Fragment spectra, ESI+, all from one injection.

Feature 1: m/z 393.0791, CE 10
strong (>30%): 393.079 [C16H18NaO10+ (precursor)]
medium (5-30%): 217.047 [C10H10NaO4+ (loss of C6H8O6)] 201.112 183.101 [C10H15O3+]
weak (<5%): 218.050 181.086 178.032
Assignment: Likely formula C16H18O10 ([M+Na]+, ion C16H18NaO10+).
Candidates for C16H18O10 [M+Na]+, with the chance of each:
  CCOC(=O)c1ccccc1C(=O)OC1OC(C(=O)O)C(O)C(O)C1O, p=12%
  other, p=88%

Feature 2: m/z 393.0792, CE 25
strong (>30%): 217.047 [C10H10NaO4+ (loss of C6H8O6)]
medium (5-30%): 218.050 201.112 183.101 [C10H15O3+] 178.032 137.096 [C9H13O+]
weak (<5%): 393.079 [C16H18NaO10+ (precursor)] 171.005 119.085
Assignment: Likely formula C16H18O10 ([M+Na]+, ion C16H18NaO10+).
Candidates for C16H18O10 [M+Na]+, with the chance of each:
  CCOC(=O)c1ccccc1C(=O)OC1OC(C(=O)O)C(O)C(O)C1O, p=12%
  other, p=88%

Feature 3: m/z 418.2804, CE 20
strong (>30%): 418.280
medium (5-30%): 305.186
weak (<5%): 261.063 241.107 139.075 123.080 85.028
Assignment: Composition C21H40NO7+; not identified further. This scan alone may not settle the call.

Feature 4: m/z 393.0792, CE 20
strong (>30%): 217.047 [C10H10NaO4+ (loss of C6H8O6)]
medium (5-30%): 393.079 [C16H18NaO10+ (precursor)] 218.050 201.112 183.101 [C10H15O3+] 178.032
weak (<5%): 137.096
Assignment: Likely formula C16H18O10 ([M+Na]+, ion C16H18NaO10+).
Candidates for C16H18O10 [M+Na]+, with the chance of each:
  CCOC(=O)c1ccccc1C(=O)OC1OC(C(=O)O)C(O)C(O)C1O, p=12%
  other, p=88%

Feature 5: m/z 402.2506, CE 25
strong (>30%): 402.250 [C21H32N5O3+ (precursor)]
medium (5-30%): 245.115 [C13H15N3O2+•] 122.072 [C6H8N3+]
weak (<5%): 268.094 238.144 [C13H20NO3+ (loss of C8H12N4)] 226.083 210.032 209.117 [C12H17O3+ (loss of C9H15N5)] 150.102 [C8H12N3+]
Assignment: Best ion formula, uncertain: C21H32N5O3+.
Candidates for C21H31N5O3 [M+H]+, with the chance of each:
  6-hydroxy buspirone, O=C1CC2(CCCC2)C(O)C(=O)N1CCCCN1CCN(c2ncccn2)CC1, p=29%
  O=C1CC2(CCCC2)CC(=O)N1CCC(O)CN1CCN(c2ncccn2)CC1, p=6%
  O=C1CC2(CCC(O)C2)CC(=O)N1CCCCN1CCN(c2ncccn2)CC1, p=6%
  O=C1CC2(CCCC2)C(C(=O)NCCCCN2CCN(c3ncccn3)CC2)O1, p=4%
  other, p=55%

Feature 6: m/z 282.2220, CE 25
strong (>30%): 282.222 [C20H28N+ (precursor)]
weak (<5%): 211.136 [C15H17N+•] 134.097 [C9H12N+ (loss of C11H16)] 89.060
Assignment: Likely formula C20H27N ([M+H]+, ion C20H28N+).

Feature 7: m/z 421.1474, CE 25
strong (>30%): 245.115 [C13H18NaO3+ (loss of C6H8O6)]
medium (5-30%): 421.147 [C19H26NaO9+ (precursor)] 403.137 [C19H24NaO8+ (loss of H2O)]
weak (<5%): 263.059 245.080 245.064
Assignment: Likely formula C19H26O9 ([M+Na]+, ion C19H26NaO9+).

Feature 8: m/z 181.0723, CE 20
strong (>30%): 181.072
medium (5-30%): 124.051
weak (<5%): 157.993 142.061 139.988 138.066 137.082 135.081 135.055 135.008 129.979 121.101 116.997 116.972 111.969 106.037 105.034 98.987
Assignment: Likely formula C7H8N4O2 ([M+H]+, ion C7H9N4O2+).

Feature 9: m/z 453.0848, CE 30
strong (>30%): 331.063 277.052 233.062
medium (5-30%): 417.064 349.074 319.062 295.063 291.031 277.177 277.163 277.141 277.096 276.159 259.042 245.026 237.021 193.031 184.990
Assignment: Formula candidates: C18H24NaO8P2+ 0.55. If right, neutral C18H24O8P2, [M+Na]+. Assuming C18H24NaO8P2+: main product ions: 349.074 C15H20NaO4P2+, 331.063 C15H18NaO3P2+, 319.062 C14H18NaO3P2+, 295.063 C12H18NaO3P2+, 291.031 C12H14NaO3P2+, 277.141 C14H22NaO4+, 277.096 C13H19NaO3P+. Neutral losses: C6H10O5 to 291.031, C6H8O6 to 277.052.

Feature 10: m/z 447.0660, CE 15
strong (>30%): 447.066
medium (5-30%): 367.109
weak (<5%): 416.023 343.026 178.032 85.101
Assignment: Formula candidates: C23H15N2O6S+ 0.08. Neutral losses: CH5N to 416.023, SO3 to 367.109. Low-mass fragments fit 85.101 C6H13+.

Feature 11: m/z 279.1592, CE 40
strong (>30%): 165.091 [C10H13O2+ (loss of C6H10O2)] 149.023 [C8H5O3+ (loss of C8H18O)]
medium (5-30%): 219.057 218.929 207.054 200.919 190.934 169.050 [C8H9O4+ (loss of C8H14)] 163.028 137.096 [C9H13O+ (loss of C7H10O3)] 119.086 [C9H11+ (loss of C7H12O4)] 119.001 84.960 81.070 [C6H9+ (loss of C10H14O4)] 57.070 [C4H9+] 56.965
weak (<5%): 93.070 [C7H9+ (loss of C9H14O4)] 91.054 [C7H7+ (loss of C9H16O4)]
Assignment: Likely formula C16H22O4 ([M+H]+, ion C16H23O4+).
Candidates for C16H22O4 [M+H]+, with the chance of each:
  Dibutyl phthalate, CCCCOC(=O)c1ccccc1C(=O)OCCCC, p=12%
  Octyl hydrogen phthalate, CCCCCCCCOC(=O)c1ccccc1C(=O)O, p=5%
  Diisobutyl phthalate, CC(C)COC(=O)c1ccccc1C(=O)OCC(C)C, p=5%
  other, p=78%

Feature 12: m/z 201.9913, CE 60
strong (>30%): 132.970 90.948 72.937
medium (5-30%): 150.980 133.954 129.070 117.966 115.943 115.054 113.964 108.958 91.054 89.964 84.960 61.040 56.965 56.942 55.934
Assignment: Likely inorganic or metal-containing ion.

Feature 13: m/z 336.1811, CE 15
strong (>30%): 336.181 [C18H26NO5+ (precursor)] 124.112 [C8H14N+]
weak (<5%): 313.132 313.096 295.085 215.128 178.226
Assignment: [M+H]+ of C18H25NO5; best candidate, uncertain: COc1cc(C(=O)OC2CC3CCC(C2)N3C)cc(OC)c1OC.
Candidates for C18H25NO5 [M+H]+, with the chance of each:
  COc1cc(C(=O)OC2CC3CCC(C2)N3C)cc(OC)c1OC, p=55%
  other, p=45%

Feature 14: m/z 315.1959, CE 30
strong (>30%): 187.112 [C13H15O+ (loss of C7H12O2)] 179.036 178.032
medium (5-30%): 315.196 [C20H27O3+ (precursor)] 269.190 [C19H25O+ (loss of CH2O2)] 255.114 251.899 232.929 227.143 [C16H19O+ (loss of C4H8O2)] 223.904 213.128 [C15H17O+ (loss of C5H10O2)] 199.112 [C14H15O+ (loss of C6H12O2)] 180.028 150.037 147.081 [C10H11O+ (loss of C10H16O2)] 145.065 [C10H9O+ (loss of C10H18O2)] 133.065 [C9H9O+ (loss of C11H18O2)]
weak (<5%): 107.049 [C7H7O+]
Assignment: [M+H]+ of C20H26O3; probably CC(C)c1ccc2c(c1)C(=O)CC1C(C)(C(=O)O)CCCC21C or a near isomer. Class: Prenol lipids.
Candidates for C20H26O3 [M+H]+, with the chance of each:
  CC(C)c1ccc2c(c1)C(=O)CC1C(C)(C(=O)O)CCCC21C, p=43%
  CCc1c(C)ccc2c1C(=O)CC1C(C)(C(=O)O)CCCC21C, p=5%
  other, p=52%

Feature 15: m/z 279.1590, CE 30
strong (>30%): 169.050 [C8H9O4+ (loss of C8H14)] 149.023 [C8H5O3+ (loss of C8H18O)] 132.053
medium (5-30%): 243.138 [C16H19O2+ (loss of 2 H2O)] 233.070 228.913 219.058 215.143 [C15H19O+ (loss of CH2O2 + H2O)] 207.054 200.919 197.132 [C15H17+ (loss of CH6O4)] 165.091 [C10H13O2+ (loss of C6H10O2)] 163.028 131.049 [C9H7O+ (loss of C7H16O3)] 93.070 [C7H9+ (loss of C9H14O4)] 86.096 84.960 81.070 [C6H9+ (loss of C10H14O4)]
Assignment: Best ion formula, uncertain: C16H23O4+. Class: Benzene and substituted derivatives.
Candidates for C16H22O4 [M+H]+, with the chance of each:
  Dibutyl phthalate, CCCCOC(=O)c1ccccc1C(=O)OCCCC, p=8%
  Octyl hydrogen phthalate, CCCCCCCCOC(=O)c1ccccc1C(=O)O, p=4%
  Diisobutyl phthalate, CC(C)COC(=O)c1ccccc1C(=O)OCC(C)C, p=3%
  other, p=85%

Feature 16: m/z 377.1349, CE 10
strong (>30%): 377.136 [C18H21N2O7+ (precursor)] 201.103 [C12H13N2O+ (loss of C6H8O6)]
medium (5-30%): 171.081 [C12H11O+]
weak (<5%): 335.118 195.123 136.048
Assignment: Best ion formula, uncertain: C18H21N2O7+.

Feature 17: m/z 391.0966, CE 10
strong (>30%): 391.096 [C18H19N2O6S+ (precursor)] 374.069 [C18H16NO6S+ (loss of NH3)]
medium (5-30%): 149.023 [C8H5O3+]
weak (<5%): 373.130 350.052 349.105 324.245 265.002 135.051 117.063 96.109
Assignment: Likely formula C18H18N2O6S ([M+H]+, ion C18H19N2O6S+). This scan alone may not settle the call.

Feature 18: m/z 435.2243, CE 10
strong (>30%): 435.224 [C21H31N4O6+ (precursor)] 304.129 [C15H18N3O4+ (loss of C6H13NO2)]
medium (5-30%): 317.196 259.096 [C13H13N3O3+•]
weak (<5%): 378.928 343.046 339.080 248.234 228.962 217.107 [C10H17O5+] 171.957 163.133 [C8H19O3+] 145.122 [C8H17O2+] 120.909 95.895 76.891 69.081 65.990
Assignment: Best ion formula, uncertain: C21H31N4O6+. Another ion of the same compound would help confirm this.

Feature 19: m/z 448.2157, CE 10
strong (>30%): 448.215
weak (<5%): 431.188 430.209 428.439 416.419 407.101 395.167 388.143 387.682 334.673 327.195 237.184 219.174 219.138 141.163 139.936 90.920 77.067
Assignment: Best ion formula, uncertain: C24H34NO5S+. This scan alone may not settle the call.

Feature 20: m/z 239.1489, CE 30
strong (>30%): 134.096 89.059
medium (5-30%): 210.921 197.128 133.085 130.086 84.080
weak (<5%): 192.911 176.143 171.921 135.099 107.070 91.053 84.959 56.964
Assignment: Composition C10H23O6+; not identified further. This scan alone may not settle the call.

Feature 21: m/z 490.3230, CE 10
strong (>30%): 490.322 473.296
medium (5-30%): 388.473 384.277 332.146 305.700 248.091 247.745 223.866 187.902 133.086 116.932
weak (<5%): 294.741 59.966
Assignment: Composition C21H48NO11+; not identified further. This scan alone may not settle the call.

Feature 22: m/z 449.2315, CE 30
strong (>30%): 449.232 [C20H37N2O7S+ (precursor)] 227.127 [C12H19O4+] 85.028 [C4H5O2+]
medium (5-30%): 348.147 [C15H26NO6S+ (loss of C5H11NO)] 320.189 [C15H30NO4S+ (loss of C5H7NO3)] 302.142 [C14H24NO4S+ (loss of C6H13NO3)] 228.131 204.105 [C9H18NO2S+] 144.101 [C7H14NO2+] 143.106 [C8H15O2+] 130.086 [C6H12NO2+] 130.049 [C5H8NO3+] 125.095 [C8H13O+] 60.080 [C3H10N+]
weak (<5%): 331.121 246.115 146.026 [C5H8NO2S+] 118.031
Assignment: Likely formula C20H36N2O7S ([M+H]+, ion C20H37N2O7S+).
Candidates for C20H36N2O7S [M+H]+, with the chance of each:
  CCCCCC(CC(=O)OC(CC(=O)[O-])C[N+](C)(C)C)SCC(NC(C)=O)C(=O)O (in silico), p=11%
  other, p=89%

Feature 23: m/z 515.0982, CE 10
strong (>30%): 487.103 [C27H19O9+ (loss of CO)] 469.091 [C27H17O8+ (loss of CH2O2)]
medium (5-30%): 515.096 [C28H19O10+ (precursor)] 469.126 425.984 416.944 281.905 268.070 251.830 230.095 178.227 113.917 91.924 58.088
weak (<5%): 273.300
Assignment: Likely formula C28H18O10 ([M+H]+, ion C28H19O10+).
Candidates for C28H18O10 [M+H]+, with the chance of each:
  Ustilaginoidin A, Cc1cc(O)c2c(O)c3c(O)cc(=O)c(-c4c(=O)cc(O)c5c(O)c6c(O)cc(C)oc6cc45)c3cc2o1, p=11%
  CC1Cc2cc(O)c3c(c2C(=O)O1)C(=O)C=C(C1=CC(=O)c2c(c(O)cc4c2C(=O)OC(C)C4)C1=O)C3=O, p=3%
  other, p=86%

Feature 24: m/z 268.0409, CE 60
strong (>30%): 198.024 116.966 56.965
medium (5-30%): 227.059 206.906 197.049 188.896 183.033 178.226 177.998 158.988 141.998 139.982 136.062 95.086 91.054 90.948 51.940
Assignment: Not annotated.

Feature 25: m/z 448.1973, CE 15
strong (>30%): 448.197 [C23H30NO8+ (precursor)] 90.092 [C4H12NO+]
medium (5-30%): 272.165 [C17H22NO2+ (loss of C6H8O6)] 183.081 [C13H11O+]
weak (<5%): 385.247 266.124 [C10H20NO7+ (loss of C13H10O)] 197.081
Assignment: Best ion formula, uncertain: C23H30NO8+.

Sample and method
Species named by the depositors: Homo sapiens
Project: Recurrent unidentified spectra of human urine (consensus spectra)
